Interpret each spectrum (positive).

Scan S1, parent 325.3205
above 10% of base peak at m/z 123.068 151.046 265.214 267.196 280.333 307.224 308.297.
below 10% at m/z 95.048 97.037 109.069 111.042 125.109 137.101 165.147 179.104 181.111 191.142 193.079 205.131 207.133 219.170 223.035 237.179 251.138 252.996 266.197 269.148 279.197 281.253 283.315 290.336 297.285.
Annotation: Best ion formula, uncertain: C20H41N2O+. A better scan would help confirm this. RT 21.6 min.

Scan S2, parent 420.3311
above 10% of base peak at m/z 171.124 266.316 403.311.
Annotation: Best ion formula, uncertain: C22H46NO6+. A better scan would help confirm this. Much of the strong signal is not assigned to this ion. RT 21.9 min.

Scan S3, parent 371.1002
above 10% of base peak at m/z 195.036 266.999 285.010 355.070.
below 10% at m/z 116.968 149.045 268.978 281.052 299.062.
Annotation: Reads as siloxane background ion. (p = 0.95). RT 21.9 min.

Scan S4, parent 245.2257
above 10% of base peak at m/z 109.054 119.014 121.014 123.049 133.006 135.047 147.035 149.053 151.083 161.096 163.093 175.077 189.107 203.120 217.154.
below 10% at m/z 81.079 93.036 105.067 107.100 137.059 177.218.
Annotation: Best ion formula, uncertain: C18H29+. Another ion of the same compound would help confirm this. Much of the strong signal is not assigned to this ion. RT 21.5 min.

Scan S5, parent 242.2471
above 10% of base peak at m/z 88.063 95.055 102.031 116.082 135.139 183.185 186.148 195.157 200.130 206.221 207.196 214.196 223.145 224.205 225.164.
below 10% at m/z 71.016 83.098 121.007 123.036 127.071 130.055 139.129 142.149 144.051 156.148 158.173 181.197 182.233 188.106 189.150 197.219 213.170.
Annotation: Best ion formula, uncertain: C15H32NO+. Much of the strong signal is not assigned to this ion. RT 21.8 min.

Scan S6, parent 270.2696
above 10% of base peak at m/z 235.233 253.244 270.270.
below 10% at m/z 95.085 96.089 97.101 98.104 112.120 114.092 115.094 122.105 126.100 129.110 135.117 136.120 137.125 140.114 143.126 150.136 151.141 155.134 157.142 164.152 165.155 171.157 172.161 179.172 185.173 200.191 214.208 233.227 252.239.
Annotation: Precursor loses NH3 to 253.244, H2O + NH3 to 235.233. RT 22.4 min.

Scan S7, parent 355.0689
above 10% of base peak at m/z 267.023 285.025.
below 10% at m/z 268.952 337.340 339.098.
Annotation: Reads as siloxane background ion. A better scan would help confirm this. (p = 0.93). RT 21.9 min.

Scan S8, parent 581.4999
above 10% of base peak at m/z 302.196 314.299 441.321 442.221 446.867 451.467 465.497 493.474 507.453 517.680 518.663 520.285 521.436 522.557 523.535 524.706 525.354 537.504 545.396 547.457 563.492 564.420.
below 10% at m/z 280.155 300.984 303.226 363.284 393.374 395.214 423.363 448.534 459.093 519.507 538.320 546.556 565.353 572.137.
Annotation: Best ion formula, uncertain: C36H66N2NaO2+. Another ion of the same compound would help confirm this. RT 22.4 min.

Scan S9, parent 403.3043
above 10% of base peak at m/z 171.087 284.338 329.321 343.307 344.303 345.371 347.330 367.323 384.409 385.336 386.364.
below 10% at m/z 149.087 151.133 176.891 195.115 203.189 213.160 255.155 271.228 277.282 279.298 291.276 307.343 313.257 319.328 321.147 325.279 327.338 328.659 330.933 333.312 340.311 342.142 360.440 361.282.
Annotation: Best ion formula, uncertain: C22H43O6+. A better scan would help confirm this. Much of the strong signal is not assigned to this ion. RT 22.1 min.

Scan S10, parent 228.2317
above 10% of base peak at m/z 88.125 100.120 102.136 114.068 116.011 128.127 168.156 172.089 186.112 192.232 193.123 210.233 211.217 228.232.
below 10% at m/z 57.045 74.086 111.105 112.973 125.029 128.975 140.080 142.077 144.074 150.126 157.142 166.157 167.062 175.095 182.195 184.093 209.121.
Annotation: Best ion formula, uncertain: C14H30NO+. A better scan would help confirm this. Much of the strong signal is not assigned to this ion. RT 21.5 min.

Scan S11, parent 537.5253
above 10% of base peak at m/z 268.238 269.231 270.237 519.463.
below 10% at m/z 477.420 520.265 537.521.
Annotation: Best ion formula, uncertain: C34H67N2O2+. The selected precursor is its M+2 isotope peak. RT 22.5 min.

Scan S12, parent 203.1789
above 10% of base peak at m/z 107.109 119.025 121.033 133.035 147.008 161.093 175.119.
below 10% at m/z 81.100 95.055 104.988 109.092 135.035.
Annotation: Ion formula C15H23+; adduct and structure open. A better scan would help confirm this. Much of the strong signal is not assigned to this ion. RT 21.6 min.

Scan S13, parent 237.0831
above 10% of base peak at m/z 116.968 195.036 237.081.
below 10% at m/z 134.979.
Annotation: Reads as calcium adduct ion (CaC8H21O3S+). (p = 0.93). RT 22.0 min.

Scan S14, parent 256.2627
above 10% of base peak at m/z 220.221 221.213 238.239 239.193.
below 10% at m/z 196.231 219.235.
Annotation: Best ion formula, uncertain: C16H34NO+. Much of the strong signal is not assigned to this ion. RT 22.2 min.

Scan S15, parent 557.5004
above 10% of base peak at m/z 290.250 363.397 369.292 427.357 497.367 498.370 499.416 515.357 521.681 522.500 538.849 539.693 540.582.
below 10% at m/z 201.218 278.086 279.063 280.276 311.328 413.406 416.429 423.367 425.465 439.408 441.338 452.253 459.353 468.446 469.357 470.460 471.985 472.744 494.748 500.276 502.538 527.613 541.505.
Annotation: Best ion formula, uncertain: C34H66N2NaO2+. Another ion of the same compound would help confirm this. Much of the strong signal is not assigned to this ion. RT 22.5 min.

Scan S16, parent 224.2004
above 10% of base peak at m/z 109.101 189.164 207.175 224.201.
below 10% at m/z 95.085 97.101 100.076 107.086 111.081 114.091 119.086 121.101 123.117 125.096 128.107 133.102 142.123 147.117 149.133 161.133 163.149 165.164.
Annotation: A weak lead: FA 14:2 amide, C14H25NO, [M+H]+. (p = 0.75). RT 21.4 min.
Fragment ions: 224.201 C14H26NO+ precursor; 207.175 C14H23O+ (loss of NH3); 189.164 C14H21+ (loss of H2O + NH3); 165.164 C12H21+ (loss of C2H5NO); 163.149 C12H19+ (loss of C2H7NO); 161.133 C12H17+ (loss of C2H9NO); 149.133 C11H17+ (loss of C3H9NO); 147.117 C11H15+ (loss of C3H11NO); 142.123 C8H16NO+ (loss of C6H10); 128.107 C7H14NO+ (loss of C7H12); 125.096 C8H13O+ (loss of C6H13N); 123.117 C9H15+ (loss of C5H11NO); 121.101 C9H13+ (loss of C5H13NO); 119.086 C9H11+ (loss of C5H15NO); 114.091 C6H12NO+ (loss of C8H14); 111.081 C7H11O+ (loss of C7H15N); 109.101 C8H13+ (loss of C6H13NO); 107.086 C8H11+ (loss of C6H15NO); 100.076 C5H10NO+ (loss of C9H16); 97.101 C7H13+ (loss of C7H13NO); 95.085 C7H11+ (loss of C7H15NO)

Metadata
Organism: Homo sapiens
Instrument: LTQ Orbitrap Velos
Preparation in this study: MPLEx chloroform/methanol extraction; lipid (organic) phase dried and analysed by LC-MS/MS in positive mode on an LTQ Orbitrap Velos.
Material: Calu-3 2B4 cells
Method: lipidomics, positive mode
Time: 12 hours
Treatment: MERS-CoV delta35 mutant infection
Data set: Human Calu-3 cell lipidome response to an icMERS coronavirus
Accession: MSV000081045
